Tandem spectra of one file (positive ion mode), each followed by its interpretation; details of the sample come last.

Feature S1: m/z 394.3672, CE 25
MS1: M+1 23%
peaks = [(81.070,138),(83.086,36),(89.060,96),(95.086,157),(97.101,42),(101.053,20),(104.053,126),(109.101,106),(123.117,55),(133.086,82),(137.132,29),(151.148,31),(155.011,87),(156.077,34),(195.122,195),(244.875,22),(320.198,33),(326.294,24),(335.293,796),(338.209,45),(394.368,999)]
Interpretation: Fragment formulas: 123.117 C9H15+, 109.101 C8H13+, 95.086 C7H11+, 81.070 C6H9+. C25H48NO2+; most likely C25H48NO2 as [M]+. No structure assigned. Retention time: 2.4 min.

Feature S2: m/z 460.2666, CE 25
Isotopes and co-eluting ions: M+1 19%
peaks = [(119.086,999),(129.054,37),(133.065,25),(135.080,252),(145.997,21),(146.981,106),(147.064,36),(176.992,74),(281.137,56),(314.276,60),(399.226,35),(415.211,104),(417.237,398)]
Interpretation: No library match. No formula scored well. Neutral losses: C2H7N to 415.211. By mass alone: 119.086 C9H11+. Retention time: 2.5 min.

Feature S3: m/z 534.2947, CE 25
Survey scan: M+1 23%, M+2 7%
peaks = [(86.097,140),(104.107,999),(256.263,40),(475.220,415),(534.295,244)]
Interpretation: Peaks explained: 104.107 C5H14NO+, 86.097 C5H12N+. Probably LPC 16:0, C24H50NO7P, as [M+K]+. Retention time: 2.6 min.

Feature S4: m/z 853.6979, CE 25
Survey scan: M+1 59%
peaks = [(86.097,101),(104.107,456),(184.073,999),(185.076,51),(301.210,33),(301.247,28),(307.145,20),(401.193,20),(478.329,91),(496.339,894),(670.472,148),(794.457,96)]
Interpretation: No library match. No formula scored well. By mass alone: 104.107 C5H14NO+, 86.097 C5H12N+. Commonly read as 104.107 (choline), though other structures fit. Retention time: 2.6 min.

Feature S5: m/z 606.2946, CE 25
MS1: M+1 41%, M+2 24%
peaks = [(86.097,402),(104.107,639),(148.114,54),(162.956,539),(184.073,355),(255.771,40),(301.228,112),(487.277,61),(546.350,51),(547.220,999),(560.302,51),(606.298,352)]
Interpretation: Composition C30H50KNO7P+; not identified further. Another ion of the same compound would help confirm this. Retention time: 2.6 min.

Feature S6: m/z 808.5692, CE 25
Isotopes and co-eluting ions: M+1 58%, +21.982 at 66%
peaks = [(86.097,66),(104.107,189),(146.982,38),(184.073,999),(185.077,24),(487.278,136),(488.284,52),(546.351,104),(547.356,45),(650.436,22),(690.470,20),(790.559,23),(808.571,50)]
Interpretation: Fragment formulas: 184.073 C5H15NO4P+, 104.107 C5H14NO+, 86.097 C5H12N+. [M+H]+ of C42H82NO11P; a weak lead is CCCCCCCCCCCCCCCC(=O)OCC(COP(=O)([O-])OCC[N+](C)(C)C)OC(=O)CCCCCCCC1OOC(CCCCCCCC)O1 or something close to it. Retention time: 2.6 min.

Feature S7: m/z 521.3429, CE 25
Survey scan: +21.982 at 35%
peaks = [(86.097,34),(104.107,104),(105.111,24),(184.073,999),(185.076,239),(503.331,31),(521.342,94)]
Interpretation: Probably LPC 18:2, C26H50NO7P, as [M+H]+. What was isolated is the M+1 isotope of that ion. Retention time: 2.7 min.

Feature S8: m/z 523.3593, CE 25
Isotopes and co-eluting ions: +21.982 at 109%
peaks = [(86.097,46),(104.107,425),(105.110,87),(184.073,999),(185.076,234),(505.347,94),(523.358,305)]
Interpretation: Composition C26H53NO7P+; not identified further. Class: Glycerophospholipids. What was isolated is the M+1 isotope of that ion. Retention time: 2.7 min.

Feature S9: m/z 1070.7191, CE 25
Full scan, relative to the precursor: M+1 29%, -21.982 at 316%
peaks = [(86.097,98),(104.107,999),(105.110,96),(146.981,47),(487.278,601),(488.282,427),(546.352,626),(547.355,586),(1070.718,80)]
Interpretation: Composition C52H108N2NaO14P2+; not identified further. What was isolated is the M+1 isotope of that ion. Retention time: 2.7 min.

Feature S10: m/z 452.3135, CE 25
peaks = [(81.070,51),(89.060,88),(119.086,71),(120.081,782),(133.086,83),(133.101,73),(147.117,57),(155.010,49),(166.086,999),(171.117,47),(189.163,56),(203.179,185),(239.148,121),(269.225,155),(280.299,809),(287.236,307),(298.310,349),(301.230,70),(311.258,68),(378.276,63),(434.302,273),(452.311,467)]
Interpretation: Peaks explained: 311.258 C19H35O3+, 203.179 C15H23+, 166.086 C9H12NO2+, 133.101 C10H13+, 120.081 C8H10N+, 119.086 C9H11+. A weak lead: FA 20:4 amide of phenylalanine, C29H41NO3, [M+H]+. Retention time: 2.7 min.

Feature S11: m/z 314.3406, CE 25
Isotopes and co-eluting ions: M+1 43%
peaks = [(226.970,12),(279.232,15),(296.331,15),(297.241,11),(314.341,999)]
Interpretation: Ion formula probably C20H44NO+. Retention time: 2.7 min.

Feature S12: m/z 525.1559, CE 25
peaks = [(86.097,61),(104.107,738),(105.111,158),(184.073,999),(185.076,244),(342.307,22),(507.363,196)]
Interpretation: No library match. Tentative formulas, best first: C19H29N2O15+, score 0.22. By mass alone: 104.107 C5H14NO+, 86.097 C5H12N+. Commonly read as 104.107 (choline), though other structures fit. The spectrum may be mixed. Retention time: 2.7 min.

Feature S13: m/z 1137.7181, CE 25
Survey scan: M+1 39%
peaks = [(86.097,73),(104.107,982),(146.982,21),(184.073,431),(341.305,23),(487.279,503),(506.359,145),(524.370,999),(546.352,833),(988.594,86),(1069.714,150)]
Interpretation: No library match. No formula scored well. By mass alone: 104.107 C5H14NO+, 86.097 C5H12N+. Commonly read as 104.107 (choline), though other structures fit. Retention time: 2.7 min.

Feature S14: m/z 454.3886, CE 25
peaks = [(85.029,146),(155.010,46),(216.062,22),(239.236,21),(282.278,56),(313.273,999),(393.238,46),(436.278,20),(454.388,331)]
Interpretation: Composition C27H52NO4+; not identified further. The spectrum may be mixed. Retention time: 2.7 min.

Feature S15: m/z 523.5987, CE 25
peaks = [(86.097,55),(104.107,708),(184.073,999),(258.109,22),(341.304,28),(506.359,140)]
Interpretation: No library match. No formula scored well. By mass alone: 104.107 C5H14NO+, 86.097 C5H12N+. Commonly read as 104.107 (choline), though other structures fit. The spectrum may be mixed. Retention time: 2.7 min.

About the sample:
Species: Mus musculus
MS platform: Thermo Q Exactive Plus Orbitrap
Material: liver
Treatment: 24 h fasting, no NAC
Method: positive mode, reversed phase C18
Genotype: wild type
Sample: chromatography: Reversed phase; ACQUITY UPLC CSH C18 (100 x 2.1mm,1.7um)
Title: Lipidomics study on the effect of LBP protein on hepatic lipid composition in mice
